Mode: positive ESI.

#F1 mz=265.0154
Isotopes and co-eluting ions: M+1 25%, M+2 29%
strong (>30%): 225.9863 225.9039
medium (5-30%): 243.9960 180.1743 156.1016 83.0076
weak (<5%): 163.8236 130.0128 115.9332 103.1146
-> Reads as inorganic or metal-containing ion. This scan alone may not settle the call. RT 10.1 min. CE 35.

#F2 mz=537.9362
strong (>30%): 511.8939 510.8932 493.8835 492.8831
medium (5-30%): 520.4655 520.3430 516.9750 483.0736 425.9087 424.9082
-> Reads as inorganic or metal-containing ion. RT 9.9 min. CE 35.

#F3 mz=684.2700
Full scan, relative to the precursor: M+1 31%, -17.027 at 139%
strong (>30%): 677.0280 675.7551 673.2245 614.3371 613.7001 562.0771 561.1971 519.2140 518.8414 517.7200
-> Tentative composition C28H46NO18+. This scan alone may not settle the call. Much of the strong signal is not assigned to this ion. RT 35.1 min. CE 35.

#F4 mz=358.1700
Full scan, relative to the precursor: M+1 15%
strong (>30%): 295.1021 [C11H19O9+ (loss of C2H9NO)] 259.0811 [C11H15O7+ (loss of C2H13NO3)]
medium (5-30%): 341.1446 [C13H25O10+ (loss of NH3)]
weak (<5%): 241.0709
-> Tentative composition C13H28NO10+. Likely class: Organooxygen compounds. RT 18.5 min. CE 35.

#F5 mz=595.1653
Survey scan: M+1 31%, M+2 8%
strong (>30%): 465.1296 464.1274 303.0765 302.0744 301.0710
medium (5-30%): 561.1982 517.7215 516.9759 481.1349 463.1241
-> The ion is C27H31O15+. Much of the strong signal is not assigned to this ion. RT 46.3 min. CE 35.

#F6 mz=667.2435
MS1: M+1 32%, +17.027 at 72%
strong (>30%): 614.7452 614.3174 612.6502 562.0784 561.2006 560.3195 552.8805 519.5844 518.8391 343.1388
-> Tentative composition C28H43O18+. This ion alone may not settle the call. Much of the strong signal is not assigned to this ion. RT 35.1 min. CE 35.

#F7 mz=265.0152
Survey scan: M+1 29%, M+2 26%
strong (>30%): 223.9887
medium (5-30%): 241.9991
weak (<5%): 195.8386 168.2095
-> Reads as inorganic or metal-containing ion. This scan alone may not settle the call. RT 9.4 min. CE 35.

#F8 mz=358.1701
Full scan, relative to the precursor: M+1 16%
strong (>30%): 295.1018 [C11H19O9+ (loss of C2H9NO)] 259.0810 [C11H15O7+ (loss of C2H13NO3)]
medium (5-30%): 341.1440 [C13H25O10+ (loss of NH3)] 209.1018 [C8H17O6+]
weak (<5%): 241.0703
-> Tentative composition C13H28NO10+. Likely class: Organooxygen compounds. RT 21.2 min. CE 35.

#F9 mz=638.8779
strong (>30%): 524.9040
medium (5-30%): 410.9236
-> Reads as inorganic or metal-containing ion. RT 10.0 min. CE 35.

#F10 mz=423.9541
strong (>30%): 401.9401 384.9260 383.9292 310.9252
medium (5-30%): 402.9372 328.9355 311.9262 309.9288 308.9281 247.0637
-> Reads as inorganic or metal-containing ion. RT 9.6 min. CE 35.

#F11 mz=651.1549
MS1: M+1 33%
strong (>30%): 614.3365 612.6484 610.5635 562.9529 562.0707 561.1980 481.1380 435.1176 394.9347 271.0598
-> The ion is C29H31O17+. This scan alone may not settle the call. Much of the strong signal is not assigned to this ion. RT 46.9 min. CE 35.

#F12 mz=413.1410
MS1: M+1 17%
strong (>30%): 281.0996 [C10H13N6O4+]
weak (<5%): 268.1045
-> Tentatively N6-Threonylcarbamoyladenosine, CC(O)C(NC(=O)Nc1ncnc2c1ncn2C1OC(CO)C(O)C1O)C(=O)O or a related isomer (C15H20N6O8, [M+H]+). RT 32.7 min. CE 35.
Ranked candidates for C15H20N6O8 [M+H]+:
  N6-Threonylcarbamoyladenosine, CC(O)C(NC(=O)Nc1ncnc2c1ncn2C1OC(CO)C(O)C1O)C(=O)O 32%
  other 68%

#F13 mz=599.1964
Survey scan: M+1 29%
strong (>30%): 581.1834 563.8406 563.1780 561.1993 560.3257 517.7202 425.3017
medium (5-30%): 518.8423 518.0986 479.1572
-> Tentative composition C27H35O15+. Much of the strong signal is not assigned to this ion. RT 41.8 min. CE 35.

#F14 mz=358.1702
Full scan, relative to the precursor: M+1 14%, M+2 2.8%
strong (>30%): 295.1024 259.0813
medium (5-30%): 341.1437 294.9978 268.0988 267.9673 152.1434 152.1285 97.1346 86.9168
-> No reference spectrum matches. Formula: undetermined. Losses from the precursor: NH3 to 341.1437. RT 25.2 min. CE 35.

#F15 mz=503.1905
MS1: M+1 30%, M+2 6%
strong (>30%): 323.1270 [C20H19O4+] 311.1273 [C19H19O4+]
medium (5-30%): 341.1378 [C20H21O5+] 187.0748 [C12H11O2+] 179.0699 [C10H11O3+] 175.0747 [C11H11O2+] 161.0597 [C10H9O2+]
weak (<5%): 480.8226 387.4789 355.2990
-> Tentative composition C26H31O10+. RT 42.7 min. CE 35.

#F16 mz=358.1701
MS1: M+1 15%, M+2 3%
strong (>30%): 295.1023 [C11H19O9+ (loss of C2H9NO)] 259.0814 [C11H15O7+ (loss of C2H13NO3)]
medium (5-30%): 341.1448 [C13H25O10+ (loss of NH3)] 209.1020 [C8H17O6+]
-> Tentative composition C13H28NO10+. Likely class: Organooxygen compounds. RT 22.9 min. CE 35.

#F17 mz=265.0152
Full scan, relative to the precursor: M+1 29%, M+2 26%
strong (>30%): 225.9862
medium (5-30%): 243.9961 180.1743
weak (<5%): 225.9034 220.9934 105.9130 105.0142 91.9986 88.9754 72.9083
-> Reads as inorganic or metal-containing ion. This scan alone may not settle the call. RT 9.5 min. CE 35.

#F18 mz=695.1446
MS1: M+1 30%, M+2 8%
strong (>30%): 609.1471 [C27H29O16+ (loss of C3H2O3)] 519.1142 [C24H23O13+] 271.0605 [C15H11O5+]
medium (5-30%): 610.1486 519.2110 272.0643
weak (<5%): 677.1415 562.0764 475.1248 [C23H23O11+] 433.1120 [C21H21O10+]
-> Tentatively Apigenin 7-glucuronide-4'-(6''-malonylglucoside), O=C(O)CC(=O)OCC1OC(Oc2ccc(-c3cc(=O)c4c(O)cc(OC5OC(C(=O)O)C(O)C(O)C5O)cc4o3)cc2)C(O)C(O)C1O or a related isomer (C30H30O19, [M+H]+). RT 44.9 min. CE 35.

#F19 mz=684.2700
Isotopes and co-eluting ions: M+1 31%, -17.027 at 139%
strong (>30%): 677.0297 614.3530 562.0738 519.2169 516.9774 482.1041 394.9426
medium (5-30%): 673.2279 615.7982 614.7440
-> Tentative composition C28H46NO18+. This scan alone may not settle the call. Much of the strong signal is not assigned to this ion. RT 35.2 min. CE 35.

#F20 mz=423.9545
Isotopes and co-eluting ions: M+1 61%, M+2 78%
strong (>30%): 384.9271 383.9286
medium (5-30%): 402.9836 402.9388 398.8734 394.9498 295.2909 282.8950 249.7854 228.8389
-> Reads as inorganic or metal-containing ion. RT 10.4 min. CE 35.

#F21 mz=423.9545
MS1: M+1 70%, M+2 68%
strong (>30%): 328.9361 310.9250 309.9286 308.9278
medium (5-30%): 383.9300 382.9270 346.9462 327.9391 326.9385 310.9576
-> Reads as inorganic or metal-containing ion. RT 9.8 min. CE 35.

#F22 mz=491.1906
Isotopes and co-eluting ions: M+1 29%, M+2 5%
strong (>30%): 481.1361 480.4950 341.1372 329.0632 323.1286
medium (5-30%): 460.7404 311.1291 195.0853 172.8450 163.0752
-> The ion is C25H31O10+. This scan alone may not settle the call. RT 39.4 min. CE 35.

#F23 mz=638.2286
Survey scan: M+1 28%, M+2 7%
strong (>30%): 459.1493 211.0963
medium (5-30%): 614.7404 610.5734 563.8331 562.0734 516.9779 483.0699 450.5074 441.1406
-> Tentative composition C26H40NO17+. Much of the strong signal is not assigned to this ion. RT 43.0 min. CE 35.

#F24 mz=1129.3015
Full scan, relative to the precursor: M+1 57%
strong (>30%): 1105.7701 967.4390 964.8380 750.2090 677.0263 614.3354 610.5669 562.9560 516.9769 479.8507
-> Tentative composition C52H57O28+. Much of the strong signal is not assigned to this ion. RT 45.5 min. CE 35.

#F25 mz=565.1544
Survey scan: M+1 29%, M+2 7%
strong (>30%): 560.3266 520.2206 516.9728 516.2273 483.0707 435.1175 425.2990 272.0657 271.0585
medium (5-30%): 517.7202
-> The ion is C26H29O14+. This scan alone may not settle the call. Much of the strong signal is not assigned to this ion. RT 45.5 min. CE 35.

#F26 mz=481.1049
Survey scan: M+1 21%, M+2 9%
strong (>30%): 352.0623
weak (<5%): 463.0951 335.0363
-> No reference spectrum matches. Candidate ion formulas, none certain: C15H21N4O14+, score 0.20; C16H25N4O9S2+, score 0.10. Losses from the precursor: C5H7NO3 to 352.0623. RT 24.5 min. CE 35.

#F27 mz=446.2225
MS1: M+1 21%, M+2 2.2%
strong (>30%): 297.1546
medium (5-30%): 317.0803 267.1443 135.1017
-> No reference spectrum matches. Candidate ion formulas, none certain: C17H36NO12+, score 0.82. If right, neutral C17H32O12, [M+NH4]+. Assuming C17H36NO12+: fragments: 297.1546 C12H25O8+, 267.1443 C11H23O7+, 135.1017 C6H15O3+. RT 30.9 min. CE 35.

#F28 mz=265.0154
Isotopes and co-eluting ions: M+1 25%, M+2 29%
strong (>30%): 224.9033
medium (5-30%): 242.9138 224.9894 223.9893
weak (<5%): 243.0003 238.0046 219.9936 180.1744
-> Reads as inorganic or metal-containing ion. RT 10.2 min. CE 35.

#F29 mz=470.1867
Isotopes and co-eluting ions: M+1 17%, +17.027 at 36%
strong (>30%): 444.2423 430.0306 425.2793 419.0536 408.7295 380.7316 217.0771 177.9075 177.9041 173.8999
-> Tentative composition C18H32NO13+. This scan alone may not settle the call. Much of the strong signal is not assigned to this ion. RT 17.2 min. CE 35.

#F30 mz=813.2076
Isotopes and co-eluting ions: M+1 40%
strong (>30%): 681.1663 [C30H33O18+] 433.1127 [C21H21O10+] 271.0598 [C15H11O5+]
medium (5-30%): 727.2097 [C32H39O19+ (loss of C3H2O3)] 651.1567 [C29H31O17+] 637.1777 [C29H33O16+] 614.2957 595.1661 [C27H31O15+] 519.1129 [C24H23O13+]
weak (<5%): 565.1536 [C26H29O14+]
-> Ion C35H41O22+, likely [M+H]+ of C35H40O22; structure open. RT 40.3 min. CE 35.

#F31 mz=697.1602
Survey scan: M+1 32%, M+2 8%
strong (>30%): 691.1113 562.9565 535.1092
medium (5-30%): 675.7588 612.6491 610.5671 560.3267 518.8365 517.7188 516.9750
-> Tentative composition C30H33O19+. Much of the strong signal is not assigned to this ion. RT 39.0 min. CE 35.

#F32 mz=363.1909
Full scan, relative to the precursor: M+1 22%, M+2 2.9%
strong (>30%): 303.1705 [C17H23N2O3+ (loss of C2H4O2)] 234.1126 [C13H16NO3+]
medium (5-30%): 304.1743 235.1162
weak (<5%): 187.1444
-> Ion C19H27N2O5+, likely [M+H]+ of C19H26N2O5; structure open. RT 37.1 min. CE 35.

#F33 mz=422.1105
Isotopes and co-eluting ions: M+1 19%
strong (>30%): 260.0590 [C13H11ClN3O+]
medium (5-30%): 379.0351 320.9914 [C13H6ClN2O6+] 275.0699 [C18H11O3+] 261.0628
weak (<5%): 402.4909 394.9484 358.3265 229.1761 184.9612
-> Tentative composition C19H21ClN3O6+. RT 25.9 min. CE 35.
Ranked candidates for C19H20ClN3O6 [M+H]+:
  Cn1cnc2cc(-c3ccc(OC4OC(CO)C(O)C(O)C4O)c(Cl)c3)cnc21 38%
  other 62%

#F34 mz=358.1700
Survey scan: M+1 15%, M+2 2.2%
strong (>30%): 295.1021 [C11H19O9+ (loss of C2H9NO)] 259.0812 [C11H15O7+ (loss of C2H13NO3)]
medium (5-30%): 341.1445 [C13H25O10+ (loss of NH3)] 209.1020 [C8H17O6+]
weak (<5%): 241.0708
-> Tentative composition C13H28NO10+. Likely class: Organooxygen compounds. RT 22.1 min. CE 35.

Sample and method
Listed for the study as a whole: Petroselinum crispum, blank sample
Mass spectrometer: LTQ-FT (Thermo Fisher Scientific)
This injection: tissue: root; organism: Petroselinum crispum; cultivar: Paramount
Data set: LC-MS analysis of parsley
Accession: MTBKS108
